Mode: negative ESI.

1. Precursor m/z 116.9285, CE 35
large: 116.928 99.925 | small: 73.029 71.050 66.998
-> Reads as inorganic or metal-containing ion. This scan alone may not settle the call. Elutes at 422 s.

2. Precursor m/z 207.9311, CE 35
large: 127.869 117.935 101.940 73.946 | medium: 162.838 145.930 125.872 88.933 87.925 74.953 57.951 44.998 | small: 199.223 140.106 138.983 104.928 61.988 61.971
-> Reads as inorganic or metal-containing ion. Elutes at 424 s.

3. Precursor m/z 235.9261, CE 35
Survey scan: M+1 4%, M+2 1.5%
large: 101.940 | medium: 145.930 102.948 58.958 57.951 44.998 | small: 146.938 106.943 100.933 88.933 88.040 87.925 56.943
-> Reads as inorganic or metal-containing ion. Elutes at 423 s.

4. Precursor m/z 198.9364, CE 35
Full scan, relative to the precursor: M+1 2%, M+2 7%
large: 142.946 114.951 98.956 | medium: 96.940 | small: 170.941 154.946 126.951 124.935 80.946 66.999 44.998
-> Reads as inorganic or metal-containing ion. Elutes at 424 s.

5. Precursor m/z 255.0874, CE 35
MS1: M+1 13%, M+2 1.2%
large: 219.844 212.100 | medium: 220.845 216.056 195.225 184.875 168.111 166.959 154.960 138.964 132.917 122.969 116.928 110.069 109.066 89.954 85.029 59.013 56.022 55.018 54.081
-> The ion is C12H15O6-. This scan alone may not settle the call. Some main peaks are unassigned, so the spectrum may be mixed. Elutes at 423 s.

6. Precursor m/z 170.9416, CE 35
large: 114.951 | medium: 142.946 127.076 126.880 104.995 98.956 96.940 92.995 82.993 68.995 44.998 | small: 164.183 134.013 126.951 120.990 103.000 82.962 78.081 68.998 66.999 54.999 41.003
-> Reads as inorganic or metal-containing ion. This scan alone may not settle the call. The spectrum may be mixed. Elutes at 421 s.

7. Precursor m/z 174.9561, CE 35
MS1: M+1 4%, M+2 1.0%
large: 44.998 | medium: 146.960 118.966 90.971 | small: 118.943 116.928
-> Reads as inorganic or metal-containing ion. Elutes at 423 s.

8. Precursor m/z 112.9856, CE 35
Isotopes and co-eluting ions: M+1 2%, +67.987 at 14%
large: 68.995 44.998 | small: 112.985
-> [M-H]- of C2HF3O2, probably Trifluoroacetic acid, O=C(O)C(F)(F)F. Elutes at 421 s.
Annotated peaks: m/z 68.995 CF3- (loss of CO2); m/z 112.985 precursor
Chance of each structure for C2HF3O2 [M-H]-: Trifluoroacetic acid, O=C(O)C(F)(F)F, p=81%; something else, p=19%

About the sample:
Species: Homo sapiens
MS platform: Thermo Orbitrap Fusion Lumos Tribrid
Method: reversed-phase negative
Clinical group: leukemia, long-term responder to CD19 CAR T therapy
Material: bone marrow serum
Treatment: CD19 CAR T cell therapy
Time: day 28 after CAR T infusion
Run details: outcome: Long-term responders
Title: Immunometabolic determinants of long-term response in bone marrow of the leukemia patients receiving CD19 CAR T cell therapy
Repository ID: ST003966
